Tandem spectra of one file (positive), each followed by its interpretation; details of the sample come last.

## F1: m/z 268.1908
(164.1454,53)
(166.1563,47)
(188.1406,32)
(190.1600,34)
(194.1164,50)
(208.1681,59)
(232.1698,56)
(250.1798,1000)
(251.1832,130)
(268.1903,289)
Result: Best ion formula, uncertain: C15H26NO3+. The call may need more than this one scan. (p = 0.67). Observed at 3.8 min.
Peak formulas, by exact mass: 194.1164 C11H16NO2+ | 232.1698 C15H22NO+ | 250.1798 C15H24NO2+ | 268.1903 C15H26NO3+ precursor

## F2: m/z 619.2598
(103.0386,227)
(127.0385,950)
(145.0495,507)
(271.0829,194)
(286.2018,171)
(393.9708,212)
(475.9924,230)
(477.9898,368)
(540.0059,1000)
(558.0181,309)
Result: Likely formula C28H42O15 ([M+H]+, ion C28H43O15+). Some main peaks are unassigned, so the spectrum may be mixed. Observed at 3.8 min.

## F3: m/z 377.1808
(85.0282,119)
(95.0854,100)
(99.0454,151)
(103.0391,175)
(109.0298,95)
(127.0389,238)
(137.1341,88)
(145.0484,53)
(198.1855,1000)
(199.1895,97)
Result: The ion is C17H29O9+. This scan alone may not settle the call. Some main peaks are unassigned, so the spectrum may be mixed. Observed at 4.0 min.

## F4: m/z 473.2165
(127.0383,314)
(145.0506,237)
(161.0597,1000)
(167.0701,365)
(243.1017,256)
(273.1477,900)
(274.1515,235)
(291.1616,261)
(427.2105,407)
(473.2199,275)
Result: Likely formula C26H32O8 ([M+H]+, ion C26H33O8+). (p = 0.74). Observed at 4.0 min.
Chance of each structure for C26H32O8 [M+H]+: CC1(C)OC2CC(=O)OCC23C1CC(O)C1(C)C3CCC2(C)C(c3ccoc3)OC(=O)C3OC321 (0.39) | Isoobacunoic acid, CC1(C)OC(CC(=O)O)C2(C)C1CC(=O)C1(C)C2CCC2(C)C(c3ccoc3)OC(=O)C3OC321 (0.06) | other (0.55)
Peak formulas, by exact mass: 127.0383 C6H7O3+ | 161.0597 C10H9O2+ | 167.0701 C9H11O3+ | 243.1017 C15H15O3+ | 273.1477 C17H21O3+ | 427.2105 C25H31O6+ | 473.2199 C26H33O8+ precursor

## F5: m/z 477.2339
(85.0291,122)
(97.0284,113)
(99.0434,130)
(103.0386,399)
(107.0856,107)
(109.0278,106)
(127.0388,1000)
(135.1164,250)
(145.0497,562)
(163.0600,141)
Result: Likely formula C22H36O11 ([M+H]+, ion C22H37O11+). Likely class: Saccharolipids. (p = 0.84). Observed at 4.1 min.
Peak formulas, by exact mass: 85.0291 C4H5O2+ | 97.0284 C5H5O2+ | 99.0434 C5H7O2+ | 103.0386 C4H7O3+ | 107.0856 C8H11+ | 109.0278 C6H5O2+ | 127.0388 C6H7O3+ | 135.1164 C10H15+ | 145.0497 C6H9O4+ | 163.0600 C6H11O5+

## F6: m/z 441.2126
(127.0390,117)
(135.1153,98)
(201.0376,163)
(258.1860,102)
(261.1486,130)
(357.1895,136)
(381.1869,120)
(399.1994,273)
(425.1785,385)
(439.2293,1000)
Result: Neutral losses: C6H12O6 to 261.1486. Small ions: 127.0390 C6H7O3+. Observed at 4.1 min.

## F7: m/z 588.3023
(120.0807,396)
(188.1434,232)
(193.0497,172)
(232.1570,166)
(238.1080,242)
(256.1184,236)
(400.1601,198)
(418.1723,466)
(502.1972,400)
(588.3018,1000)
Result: Small ions: 120.0807 C8H10N+. Commonly read as 120.0807 (phenylalanine immonium), though other structures fit. Observed at 4.2 min.

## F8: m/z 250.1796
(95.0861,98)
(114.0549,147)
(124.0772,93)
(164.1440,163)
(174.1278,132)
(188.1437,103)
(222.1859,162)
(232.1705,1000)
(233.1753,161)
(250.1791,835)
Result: Best ion formula, uncertain: C15H24NO2+. Another ion of the same compound would help confirm this. Observed at 4.2 min.

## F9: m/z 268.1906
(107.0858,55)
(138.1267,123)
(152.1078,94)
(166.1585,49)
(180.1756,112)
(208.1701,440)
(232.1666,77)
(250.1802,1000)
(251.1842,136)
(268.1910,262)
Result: Likely formula C15H25NO3 ([M+H]+, ion C15H26NO3+). This scan alone may not settle the call. (p = 0.89). Observed at 4.2 min.
Peak formulas, by exact mass: 107.0858 C8H11+ | 138.1267 C9H16N+ | 152.1078 C9H14NO+ | 166.1585 C11H20N+ | 208.1701 C13H22NO+ | 250.1802 C15H24NO2+ | 268.1910 C15H26NO3+ precursor

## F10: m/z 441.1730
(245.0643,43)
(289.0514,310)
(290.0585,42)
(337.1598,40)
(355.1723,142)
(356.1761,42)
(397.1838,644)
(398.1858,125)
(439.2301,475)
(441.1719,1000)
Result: Likely formula C19H30O10 ([M+Na]+, ion C19H30NaO10+). Observed at 4.3 min.

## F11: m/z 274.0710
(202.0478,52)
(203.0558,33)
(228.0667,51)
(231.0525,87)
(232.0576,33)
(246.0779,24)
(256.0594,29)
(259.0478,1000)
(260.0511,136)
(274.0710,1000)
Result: Tentative formulas, best first: C14H12NO5+ (42% of fragment height). The first would be C14H11NO5 as [M+H]+. Observed at 4.3 min.

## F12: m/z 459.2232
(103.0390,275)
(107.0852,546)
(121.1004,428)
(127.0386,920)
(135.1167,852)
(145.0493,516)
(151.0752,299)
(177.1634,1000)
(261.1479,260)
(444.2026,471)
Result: Likely formula C22H34O10 ([M+H]+, ion C22H35O10+). (p = 0.78). Observed at 4.4 min.
Peak formulas, by exact mass: 103.0390 C4H7O3+ | 107.0852 C8H11+ | 121.1004 C9H13+ | 127.0386 C6H7O3+ | 135.1167 C10H15+ | 145.0493 C6H9O4+ | 151.0752 C9H11O2+ | 177.1634 C13H21+ | 261.1479 C16H21O3+

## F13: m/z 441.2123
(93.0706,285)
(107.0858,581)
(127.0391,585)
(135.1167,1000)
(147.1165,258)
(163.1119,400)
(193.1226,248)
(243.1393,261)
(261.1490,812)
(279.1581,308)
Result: Best ion formula, uncertain: C22H33O9+. (p = 0.60). Observed at 4.4 min.
Peak formulas, by exact mass: 93.0706 C7H9+ | 107.0858 C8H11+ | 127.0391 C6H7O3+ | 135.1167 C10H15+ | 147.1165 C11H15+ | 163.1119 C11H15O+ | 193.1226 C12H17O2+ | 261.1490 C16H21O3+ | 279.1581 C16H23O4+

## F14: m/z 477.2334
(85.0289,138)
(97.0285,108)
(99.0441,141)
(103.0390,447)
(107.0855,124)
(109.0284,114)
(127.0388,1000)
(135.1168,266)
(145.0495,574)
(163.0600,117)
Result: Likely formula C22H36O11 ([M+H]+, ion C22H37O11+). Likely class: Saccharolipids. (p = 0.85). Observed at 4.4 min.
Peak formulas, by exact mass: 85.0289 C4H5O2+ | 97.0285 C5H5O2+ | 99.0441 C5H7O2+ | 103.0390 C4H7O3+ | 107.0855 C8H11+ | 109.0284 C6H5O2+ | 127.0388 C6H7O3+ | 135.1168 C10H15+ | 145.0495 C6H9O4+ | 163.0600 C6H11O5+

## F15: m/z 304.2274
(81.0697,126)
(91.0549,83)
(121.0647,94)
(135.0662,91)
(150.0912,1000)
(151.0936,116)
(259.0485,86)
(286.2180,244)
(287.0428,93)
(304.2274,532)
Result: Tentative formulas, best first: C19H30NO2+ (38% of fragment height). The first would be C19H29NO2 as [M+H]+. Assuming C19H30NO2+: peaks explained: 150.0912 C9H12NO+, 121.0647 C8H9O+, 91.0549 C7H7+, 81.0697 C6H9+. Observed at 4.5 min.

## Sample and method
Source given for the study: food metagenome
Instrument: maXis
Preparation in this study: Standard ethanol extraction; C18 reversed-phase UHPLC; Bruker maXis Impact QTOF, positive polarity data-dependent LC-MS/MS.
Method: dilution 1x
Material: polluted grapefruit outer skin, washed, unexposed to air
Extract: ethanol
Data set: GFOP - Food - Plate16 fruit/veg
